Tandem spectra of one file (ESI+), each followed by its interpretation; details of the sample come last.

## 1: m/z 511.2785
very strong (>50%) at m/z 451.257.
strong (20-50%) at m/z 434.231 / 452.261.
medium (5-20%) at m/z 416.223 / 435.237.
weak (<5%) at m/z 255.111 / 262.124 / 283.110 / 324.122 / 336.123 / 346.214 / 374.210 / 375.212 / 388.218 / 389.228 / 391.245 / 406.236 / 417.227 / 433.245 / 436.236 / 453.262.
Tentative composition C29H44NaO4S+. This ion alone may not settle the call. Much of the strong signal is not assigned to this ion. Elutes at 5.7 min.

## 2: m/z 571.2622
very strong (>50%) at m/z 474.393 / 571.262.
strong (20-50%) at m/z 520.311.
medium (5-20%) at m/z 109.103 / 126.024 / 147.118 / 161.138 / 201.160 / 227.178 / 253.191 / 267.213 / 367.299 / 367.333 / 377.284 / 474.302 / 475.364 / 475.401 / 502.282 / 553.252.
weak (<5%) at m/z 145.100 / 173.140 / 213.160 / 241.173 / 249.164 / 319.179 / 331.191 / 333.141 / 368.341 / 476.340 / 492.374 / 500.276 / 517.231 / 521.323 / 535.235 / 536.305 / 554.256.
Neutral losses: H2O to 553.252. Fragments with one fitting formula: 161.138 C6H17N4O+. Elutes at 4.8 min.

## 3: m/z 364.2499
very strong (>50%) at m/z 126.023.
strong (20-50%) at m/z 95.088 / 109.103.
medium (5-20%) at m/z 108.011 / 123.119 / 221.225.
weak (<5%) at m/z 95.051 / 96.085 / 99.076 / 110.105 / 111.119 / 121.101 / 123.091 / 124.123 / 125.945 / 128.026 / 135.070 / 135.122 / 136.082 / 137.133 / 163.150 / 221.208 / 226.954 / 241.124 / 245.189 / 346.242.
[M+H]+ of C18H37NO4S; a weak lead is Tau-C16:0, CCCCCCCCCCCCCCCC(=O)NCCS(=O)(=O)O or something close to it. Likely class: Fatty Acyls. (p = 0.65). Elutes at 6.1 min.
Peak assignments: 108.011: C2H6NO2S+; 121.101: C9H13+; 126.023: C2H8NO3S+; 221.225: C16H29+
Candidates for C18H37NO4S [M+H]+, with the chance of each: Tau-C16:0, CCCCCCCCCCCCCCCC(=O)NCCS(=O)(=O)O (0.65); something else (0.35)

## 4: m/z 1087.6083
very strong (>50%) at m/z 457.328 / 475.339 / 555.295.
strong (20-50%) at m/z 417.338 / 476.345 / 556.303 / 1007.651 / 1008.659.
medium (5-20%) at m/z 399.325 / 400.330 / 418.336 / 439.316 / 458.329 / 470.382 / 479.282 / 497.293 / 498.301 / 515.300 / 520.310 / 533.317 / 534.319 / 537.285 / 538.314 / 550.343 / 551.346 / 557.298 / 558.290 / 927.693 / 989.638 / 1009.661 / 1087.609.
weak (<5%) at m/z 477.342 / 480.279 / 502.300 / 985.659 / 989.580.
Composition C54H96NaO16S2+; not identified further. Elutes at 4.8 min.

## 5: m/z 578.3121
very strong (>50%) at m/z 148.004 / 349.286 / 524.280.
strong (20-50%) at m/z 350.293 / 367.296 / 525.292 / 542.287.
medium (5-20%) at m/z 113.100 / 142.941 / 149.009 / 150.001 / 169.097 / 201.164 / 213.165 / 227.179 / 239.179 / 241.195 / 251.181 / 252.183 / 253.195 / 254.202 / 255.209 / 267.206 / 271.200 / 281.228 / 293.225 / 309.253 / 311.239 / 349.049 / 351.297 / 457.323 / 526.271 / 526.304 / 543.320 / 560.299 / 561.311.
Ion C29H49NNaO7S+, likely [M+Na]+ of C29H49NO7S; structure open. Likely class: Steroids and steroid derivatives. A better scan would help confirm this. (p = 0.90). Elutes at 5.0 min.
Peak assignments: 142.941: C2NaO4S+; 201.164: C15H21+; 227.179: C17H23+; 241.195: C18H25+; 271.200: C17H28NaO+; 525.292: C28H45O7S+; 560.299: C29H47NNaO6S+

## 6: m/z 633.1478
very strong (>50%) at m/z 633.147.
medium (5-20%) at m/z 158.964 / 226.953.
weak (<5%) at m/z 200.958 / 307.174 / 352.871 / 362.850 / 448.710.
Likely siloxane background ion. A better scan would help confirm this. (p = 0.93). Elutes at 8.1 min.

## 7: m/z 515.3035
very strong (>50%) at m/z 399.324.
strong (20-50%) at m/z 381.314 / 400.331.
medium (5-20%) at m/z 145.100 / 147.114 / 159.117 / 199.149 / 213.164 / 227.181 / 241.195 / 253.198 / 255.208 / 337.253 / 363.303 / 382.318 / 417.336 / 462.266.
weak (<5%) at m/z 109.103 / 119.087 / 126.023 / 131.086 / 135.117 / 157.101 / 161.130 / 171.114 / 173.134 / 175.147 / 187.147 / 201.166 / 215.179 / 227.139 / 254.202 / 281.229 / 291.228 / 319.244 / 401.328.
Composition C27H47O7S+; not identified further. Much of the strong signal is not assigned to this ion. Elutes at 4.7 min.

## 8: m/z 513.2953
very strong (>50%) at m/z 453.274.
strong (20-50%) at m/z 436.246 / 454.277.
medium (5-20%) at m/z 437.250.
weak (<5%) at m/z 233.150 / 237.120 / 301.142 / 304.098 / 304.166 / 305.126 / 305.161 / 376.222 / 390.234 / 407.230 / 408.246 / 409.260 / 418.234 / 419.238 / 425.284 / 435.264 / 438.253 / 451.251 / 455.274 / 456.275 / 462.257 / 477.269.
Tentative composition C29H46KO5+. This ion alone may not settle the call. (p = 0.69). Elutes at 5.9 min.
Peak assignments: 453.274: C27H42KO3+

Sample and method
Source given for the study: animalia
Instrument: maXis
Preparation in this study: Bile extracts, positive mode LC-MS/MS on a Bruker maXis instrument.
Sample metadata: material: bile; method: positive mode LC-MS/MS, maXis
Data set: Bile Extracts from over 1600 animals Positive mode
